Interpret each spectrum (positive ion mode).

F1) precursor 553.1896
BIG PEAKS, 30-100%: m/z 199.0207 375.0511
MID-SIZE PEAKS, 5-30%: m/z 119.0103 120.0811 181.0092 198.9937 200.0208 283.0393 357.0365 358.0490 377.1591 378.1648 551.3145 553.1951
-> Best ion formula, uncertain: C24H34NaO13+. It comes off at 4.0 min.
Annotated peaks: 199.0207: C6H8NaO6+; 181.0092: C6H6NaO5+; 119.0103: C5H4NaO2+

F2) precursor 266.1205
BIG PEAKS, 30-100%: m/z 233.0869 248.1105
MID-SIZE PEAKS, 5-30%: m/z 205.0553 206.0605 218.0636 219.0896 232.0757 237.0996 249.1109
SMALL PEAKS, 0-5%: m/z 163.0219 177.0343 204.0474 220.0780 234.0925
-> C14H20NO2S+; most likely C14H19NO2S as [M+H]+. No structure assigned. It comes off at 4.8 min.
Annotated peaks: 248.1105: C14H18NOS+ loss of H2O; 232.0757: C13H14NOS+ loss of CH6O; 220.0780: C12H14NOS+ loss of C2H6O; 218.0636: C12H12NOS+ loss of C2H8O; 206.0605: C11H12NOS+ loss of C3H8O; 204.0474: C11H10NOS+ loss of C3H10O; 177.0343: C10H9OS+ loss of C4H11NO; 163.0219: C9H7OS+

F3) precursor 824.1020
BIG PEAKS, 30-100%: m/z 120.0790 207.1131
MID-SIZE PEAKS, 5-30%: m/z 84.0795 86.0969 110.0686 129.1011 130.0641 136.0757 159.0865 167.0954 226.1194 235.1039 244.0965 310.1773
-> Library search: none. Formula: undetermined. Fragments with one fitting formula: 86.0969 C5H12N+, 84.0795 C5H10N+. It comes off at 5.1 min.

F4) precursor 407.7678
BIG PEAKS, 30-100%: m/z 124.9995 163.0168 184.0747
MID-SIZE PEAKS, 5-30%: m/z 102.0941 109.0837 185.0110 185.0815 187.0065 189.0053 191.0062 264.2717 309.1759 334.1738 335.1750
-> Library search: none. Formula: undetermined. It comes off at 7.3 min.

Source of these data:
Species: Homo sapiens
Acquired on: maXis
Material: plasma
Study: S aureus infection biomarkers
